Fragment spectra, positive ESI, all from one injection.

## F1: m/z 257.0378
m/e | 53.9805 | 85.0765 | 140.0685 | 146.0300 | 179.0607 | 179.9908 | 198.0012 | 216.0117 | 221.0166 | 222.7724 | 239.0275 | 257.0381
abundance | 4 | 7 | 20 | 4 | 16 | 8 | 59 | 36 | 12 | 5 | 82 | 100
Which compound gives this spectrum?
Mass differences fit H2O to 239.0275, 2 H2O to 221.0166. Formula candidates: C13H9N2O2S+, score 0.63; C7H10N2NaO7+, score 0.36. The first would be C13H8N2O2S as [M+H]+. Under C13H9N2O2S+: main product ions: 239.0275 C13H7N2OS+, 216.0117 C11H6NO2S+, 179.0607 C12H7N2+. RT = 3.7 min

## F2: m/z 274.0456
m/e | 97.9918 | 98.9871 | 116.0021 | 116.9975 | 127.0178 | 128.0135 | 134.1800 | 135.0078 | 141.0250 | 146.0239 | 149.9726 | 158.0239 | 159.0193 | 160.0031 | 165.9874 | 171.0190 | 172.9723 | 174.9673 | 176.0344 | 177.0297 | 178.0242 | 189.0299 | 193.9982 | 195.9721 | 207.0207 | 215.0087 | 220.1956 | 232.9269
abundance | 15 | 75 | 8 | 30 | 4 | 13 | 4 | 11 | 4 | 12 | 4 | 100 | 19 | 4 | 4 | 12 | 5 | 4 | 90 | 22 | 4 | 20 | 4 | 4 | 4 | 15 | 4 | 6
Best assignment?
Ion formula probably C12H8N3O5+. RT = 3.6 min.
Annotated peaks: 176.0344: C9H6NO3+ loss of C3H2N2O2; 177.0297: C8H5N2O3+ loss of C4H3NO2; 189.0299: C9H5N2O3+ loss of C3H3NO2

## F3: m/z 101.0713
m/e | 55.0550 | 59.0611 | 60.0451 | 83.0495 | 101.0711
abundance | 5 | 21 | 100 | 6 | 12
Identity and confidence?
Ion formula probably C4H9N2O+. RT = 3.6 min.
Annotated peaks: 59.0611: C2H7N2+ loss of C2H2O; 60.0451: C2H6NO+ loss of C2H3N; 101.0711: C4H9N2O+ (precursor)

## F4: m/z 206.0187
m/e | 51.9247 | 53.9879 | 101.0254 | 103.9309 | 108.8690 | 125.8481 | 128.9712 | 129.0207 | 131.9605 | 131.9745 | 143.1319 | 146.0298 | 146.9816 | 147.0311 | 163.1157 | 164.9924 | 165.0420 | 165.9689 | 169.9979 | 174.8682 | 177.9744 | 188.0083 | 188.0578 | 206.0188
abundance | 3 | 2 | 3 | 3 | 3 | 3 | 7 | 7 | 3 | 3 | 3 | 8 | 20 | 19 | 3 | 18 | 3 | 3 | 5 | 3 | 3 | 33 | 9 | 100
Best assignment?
Ion formula probably C4H10NNaO5P+. RT = 3.6 min.
Annotated peaks: 128.9712: C2H3NaO3P+ loss of C2H7NO2; 146.9816: C2H5NaO4P+ loss of C2H5NO; 164.9924: C2H7NaO5P+ loss of C2H3N; 188.0083: C4H8NNaO4P+ loss of H2O; 206.0188: C4H10NNaO5P+ (precursor)

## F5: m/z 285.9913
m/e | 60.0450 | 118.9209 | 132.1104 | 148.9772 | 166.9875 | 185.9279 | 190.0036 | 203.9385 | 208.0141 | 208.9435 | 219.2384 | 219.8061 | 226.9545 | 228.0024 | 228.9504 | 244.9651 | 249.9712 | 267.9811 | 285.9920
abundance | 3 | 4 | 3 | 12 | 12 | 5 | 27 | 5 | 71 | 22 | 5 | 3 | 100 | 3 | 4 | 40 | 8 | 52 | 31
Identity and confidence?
Reads as inorganic or metal-containing ion. RT = 3.7 min

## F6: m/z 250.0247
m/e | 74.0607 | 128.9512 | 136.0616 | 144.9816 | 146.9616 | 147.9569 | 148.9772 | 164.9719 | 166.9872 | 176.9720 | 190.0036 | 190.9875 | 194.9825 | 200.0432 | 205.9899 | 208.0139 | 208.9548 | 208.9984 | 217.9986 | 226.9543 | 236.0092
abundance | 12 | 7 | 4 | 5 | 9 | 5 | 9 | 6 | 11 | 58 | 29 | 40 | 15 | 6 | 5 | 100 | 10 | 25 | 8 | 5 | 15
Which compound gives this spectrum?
Reads as inorganic or metal-containing ion. RT = 3.6 min

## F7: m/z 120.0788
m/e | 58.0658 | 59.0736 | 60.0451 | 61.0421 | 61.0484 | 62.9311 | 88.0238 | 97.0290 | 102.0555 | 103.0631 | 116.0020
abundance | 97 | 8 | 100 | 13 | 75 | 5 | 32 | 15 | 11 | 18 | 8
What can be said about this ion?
Fragments with one fitting formula: 60.0451 C2H6NO+, 58.0658 C3H8N+. RT = 3.6 min

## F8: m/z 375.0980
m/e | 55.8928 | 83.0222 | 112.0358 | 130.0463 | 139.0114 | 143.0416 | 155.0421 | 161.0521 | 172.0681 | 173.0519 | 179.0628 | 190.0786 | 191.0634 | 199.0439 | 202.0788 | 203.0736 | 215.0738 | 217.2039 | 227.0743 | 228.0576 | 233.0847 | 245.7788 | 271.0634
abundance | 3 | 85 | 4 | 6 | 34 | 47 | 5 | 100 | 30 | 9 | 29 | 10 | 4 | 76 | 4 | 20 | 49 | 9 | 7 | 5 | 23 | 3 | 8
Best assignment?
Ion formula C8H16N8NaO8+; adduct and structure open. This scan alone may not settle the call. RT = 3.6 min.
Annotated peaks: 139.0114: C3H4N2NaO3+; 199.0439: C4H8N4NaO4+ loss of C4H8N4O4

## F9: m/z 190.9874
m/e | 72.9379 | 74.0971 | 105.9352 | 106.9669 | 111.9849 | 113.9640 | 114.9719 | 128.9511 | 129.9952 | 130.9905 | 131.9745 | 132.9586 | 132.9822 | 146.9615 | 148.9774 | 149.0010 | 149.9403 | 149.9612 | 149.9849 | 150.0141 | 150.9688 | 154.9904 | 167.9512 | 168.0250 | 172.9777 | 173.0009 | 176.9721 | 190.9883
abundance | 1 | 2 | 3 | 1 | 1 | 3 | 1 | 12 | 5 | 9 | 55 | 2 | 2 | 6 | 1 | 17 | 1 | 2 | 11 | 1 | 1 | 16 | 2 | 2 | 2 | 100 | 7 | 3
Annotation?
Reads as inorganic or metal-containing ion. RT = 3.7 min

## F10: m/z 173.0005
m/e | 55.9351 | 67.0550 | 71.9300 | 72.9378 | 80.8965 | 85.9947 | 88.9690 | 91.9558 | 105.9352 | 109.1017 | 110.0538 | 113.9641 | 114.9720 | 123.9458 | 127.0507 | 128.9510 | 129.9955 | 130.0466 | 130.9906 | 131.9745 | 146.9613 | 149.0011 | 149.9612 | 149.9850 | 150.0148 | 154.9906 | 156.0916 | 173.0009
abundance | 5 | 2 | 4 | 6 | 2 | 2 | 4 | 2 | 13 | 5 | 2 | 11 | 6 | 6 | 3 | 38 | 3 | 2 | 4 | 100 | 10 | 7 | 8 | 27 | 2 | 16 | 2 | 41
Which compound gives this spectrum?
Reads as inorganic or metal-containing ion. RT = 3.6 min

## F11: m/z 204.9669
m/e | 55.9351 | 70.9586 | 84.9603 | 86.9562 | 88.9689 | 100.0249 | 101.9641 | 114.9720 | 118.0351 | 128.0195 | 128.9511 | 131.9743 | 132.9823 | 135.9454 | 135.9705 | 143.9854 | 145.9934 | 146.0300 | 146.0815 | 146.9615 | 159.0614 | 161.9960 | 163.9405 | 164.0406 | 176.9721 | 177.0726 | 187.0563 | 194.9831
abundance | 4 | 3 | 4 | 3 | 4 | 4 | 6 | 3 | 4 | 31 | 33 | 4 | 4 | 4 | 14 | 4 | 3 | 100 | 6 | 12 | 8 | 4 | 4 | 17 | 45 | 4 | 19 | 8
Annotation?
Reads as inorganic or metal-containing ion. RT = 3.7 min

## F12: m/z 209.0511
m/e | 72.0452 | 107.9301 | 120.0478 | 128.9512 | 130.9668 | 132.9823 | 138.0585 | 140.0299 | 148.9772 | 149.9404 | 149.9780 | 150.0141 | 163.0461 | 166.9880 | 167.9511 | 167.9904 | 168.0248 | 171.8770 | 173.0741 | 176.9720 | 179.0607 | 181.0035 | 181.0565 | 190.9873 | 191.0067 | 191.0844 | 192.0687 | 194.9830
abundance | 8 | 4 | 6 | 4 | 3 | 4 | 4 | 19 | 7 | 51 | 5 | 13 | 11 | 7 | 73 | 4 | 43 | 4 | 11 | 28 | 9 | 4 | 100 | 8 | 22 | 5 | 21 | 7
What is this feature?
Mass differences fit CO to 181.0565, HCl to 173.0741, CH2O2 to 163.0461. RT = 3.7 min

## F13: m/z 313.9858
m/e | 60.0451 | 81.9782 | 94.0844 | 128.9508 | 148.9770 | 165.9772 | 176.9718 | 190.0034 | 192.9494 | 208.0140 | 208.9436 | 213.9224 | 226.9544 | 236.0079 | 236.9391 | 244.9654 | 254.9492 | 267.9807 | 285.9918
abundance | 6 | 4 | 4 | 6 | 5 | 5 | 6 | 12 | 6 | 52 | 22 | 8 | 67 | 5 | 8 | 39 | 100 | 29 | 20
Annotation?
Reads as inorganic or metal-containing ion. RT = 3.7 min

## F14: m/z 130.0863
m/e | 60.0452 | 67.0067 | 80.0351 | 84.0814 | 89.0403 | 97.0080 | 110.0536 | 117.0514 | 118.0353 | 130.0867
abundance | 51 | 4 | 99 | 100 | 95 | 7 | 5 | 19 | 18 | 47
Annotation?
C6H12NO2+; most likely C6H11NO2 as [M+H]+. No structure assigned. Some main peaks are unassigned, so the spectrum may be mixed. RT = 3.7 min

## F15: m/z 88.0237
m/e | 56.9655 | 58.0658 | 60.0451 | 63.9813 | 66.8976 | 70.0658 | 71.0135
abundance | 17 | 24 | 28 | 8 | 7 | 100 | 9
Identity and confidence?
No confident match or formula. RT = 3.7 min

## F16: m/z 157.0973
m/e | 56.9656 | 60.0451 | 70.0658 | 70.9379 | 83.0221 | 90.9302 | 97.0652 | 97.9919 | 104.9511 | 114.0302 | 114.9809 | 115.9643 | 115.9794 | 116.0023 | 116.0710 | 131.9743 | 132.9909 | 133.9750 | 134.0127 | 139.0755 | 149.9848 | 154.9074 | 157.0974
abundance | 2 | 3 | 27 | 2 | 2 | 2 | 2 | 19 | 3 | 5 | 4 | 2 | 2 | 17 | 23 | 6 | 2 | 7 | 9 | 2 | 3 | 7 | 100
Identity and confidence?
Ion formula C7H13N2O2+; adduct and structure open. RT = 3.7 min

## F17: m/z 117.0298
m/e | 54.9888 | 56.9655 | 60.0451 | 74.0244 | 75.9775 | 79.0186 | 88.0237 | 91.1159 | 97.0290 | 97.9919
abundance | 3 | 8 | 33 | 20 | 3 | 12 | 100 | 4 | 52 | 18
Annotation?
Ion formula probably C3H5N2O3+. Possibly formed in the source. Some main peaks are unassigned, so the spectrum may be mixed. RT = 3.6 min

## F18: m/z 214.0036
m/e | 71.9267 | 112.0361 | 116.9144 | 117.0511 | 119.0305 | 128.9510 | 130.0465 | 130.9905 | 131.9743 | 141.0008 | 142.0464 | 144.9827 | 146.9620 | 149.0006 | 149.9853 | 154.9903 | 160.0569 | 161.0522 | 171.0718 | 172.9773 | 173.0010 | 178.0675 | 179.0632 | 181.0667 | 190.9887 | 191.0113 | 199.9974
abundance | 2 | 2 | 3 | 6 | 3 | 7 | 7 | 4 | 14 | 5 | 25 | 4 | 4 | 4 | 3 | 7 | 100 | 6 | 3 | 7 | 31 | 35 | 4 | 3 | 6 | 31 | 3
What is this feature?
Reads as inorganic or metal-containing ion. This scan alone may not settle the call. RT = 3.6 min

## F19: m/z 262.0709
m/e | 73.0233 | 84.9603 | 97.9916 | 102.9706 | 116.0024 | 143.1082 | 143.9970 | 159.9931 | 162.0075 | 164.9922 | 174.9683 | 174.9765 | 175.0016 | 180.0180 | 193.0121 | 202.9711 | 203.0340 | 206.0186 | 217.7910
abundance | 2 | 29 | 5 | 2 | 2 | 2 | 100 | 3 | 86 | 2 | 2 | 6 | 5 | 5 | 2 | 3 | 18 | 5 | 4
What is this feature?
Reads as calcium adduct ion (CaC7H16N3O5+). RT = 3.6 min

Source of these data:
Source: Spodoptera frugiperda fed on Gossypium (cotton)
MS platform: Q Exactive
Preparation in this study: C18 reversed-phase UPLC on a Thermo Q Exactive, positive polarity, data-dependent MS/MS.
Run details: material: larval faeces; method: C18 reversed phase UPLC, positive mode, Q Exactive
Project: Massive Cotton pos gutcontent faeces
MassIVE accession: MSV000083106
